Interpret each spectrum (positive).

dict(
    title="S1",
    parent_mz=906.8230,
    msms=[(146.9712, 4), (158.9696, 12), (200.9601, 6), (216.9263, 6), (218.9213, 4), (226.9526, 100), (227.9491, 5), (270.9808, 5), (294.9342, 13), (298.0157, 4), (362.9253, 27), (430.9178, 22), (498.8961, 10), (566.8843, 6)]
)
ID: Reads as salt cluster ion (C13H13O26Na14+). Observed at 629 s.

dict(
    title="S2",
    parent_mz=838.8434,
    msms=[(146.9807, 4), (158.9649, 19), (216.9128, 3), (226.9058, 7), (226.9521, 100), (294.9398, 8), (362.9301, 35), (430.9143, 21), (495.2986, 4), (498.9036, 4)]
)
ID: Reads as salt cluster ion (C12H8O20F6Na11+). Observed at 631 s.

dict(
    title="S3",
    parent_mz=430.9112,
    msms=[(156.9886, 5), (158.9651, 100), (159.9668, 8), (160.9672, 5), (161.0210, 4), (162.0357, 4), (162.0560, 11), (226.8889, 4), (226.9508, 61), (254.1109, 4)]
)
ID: Reads as salt cluster ion (C6O6F9Na4+). Observed at 634 s.

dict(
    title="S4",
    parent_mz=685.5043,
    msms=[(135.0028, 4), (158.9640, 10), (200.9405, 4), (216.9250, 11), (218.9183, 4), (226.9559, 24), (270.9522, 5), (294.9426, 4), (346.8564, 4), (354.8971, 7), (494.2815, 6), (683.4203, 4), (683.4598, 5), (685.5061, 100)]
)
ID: Likely siloxane background ion. This scan alone may not settle the call. Observed at 629 s.

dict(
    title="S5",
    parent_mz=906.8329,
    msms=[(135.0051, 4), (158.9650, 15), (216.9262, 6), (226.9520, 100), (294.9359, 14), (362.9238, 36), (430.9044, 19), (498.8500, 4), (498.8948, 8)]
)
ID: Reads as salt cluster ion (C13H13O26Na14+). This scan alone may not settle the call. Observed at 624 s.

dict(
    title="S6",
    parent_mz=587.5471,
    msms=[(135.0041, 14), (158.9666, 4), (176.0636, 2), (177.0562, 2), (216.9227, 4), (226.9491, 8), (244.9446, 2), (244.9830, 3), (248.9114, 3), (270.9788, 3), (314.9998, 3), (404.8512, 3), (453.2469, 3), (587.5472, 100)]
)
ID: Likely inorganic or metal-containing ion. This scan alone may not settle the call. Observed at 635 s.

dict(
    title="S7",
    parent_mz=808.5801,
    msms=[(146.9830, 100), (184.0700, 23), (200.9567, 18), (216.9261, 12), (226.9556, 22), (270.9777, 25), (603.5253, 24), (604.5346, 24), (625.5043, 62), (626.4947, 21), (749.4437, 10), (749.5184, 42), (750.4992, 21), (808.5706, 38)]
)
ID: Tentatively the lipid PC O-36:3;O (C44H84NO8P, [M+Na]+). Observed at 610 s.
Peaks: 750.4992 = C40H74NNaO8P+ loss of C4H10; 749.5184 = C41H75NaO8P+ loss of C3H9N

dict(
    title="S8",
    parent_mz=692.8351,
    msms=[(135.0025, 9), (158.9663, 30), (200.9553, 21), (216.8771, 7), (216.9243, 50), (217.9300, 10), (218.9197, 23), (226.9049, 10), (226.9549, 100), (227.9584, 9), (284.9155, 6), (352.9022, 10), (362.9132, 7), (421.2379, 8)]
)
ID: Likely inorganic or metal-containing ion. Observed at 621 s.

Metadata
Source given for the study: animalia
Instrument: maXis
Preparation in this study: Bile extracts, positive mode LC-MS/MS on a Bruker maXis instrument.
Material: bile
Method: positive mode LC-MS/MS, maXis
Project: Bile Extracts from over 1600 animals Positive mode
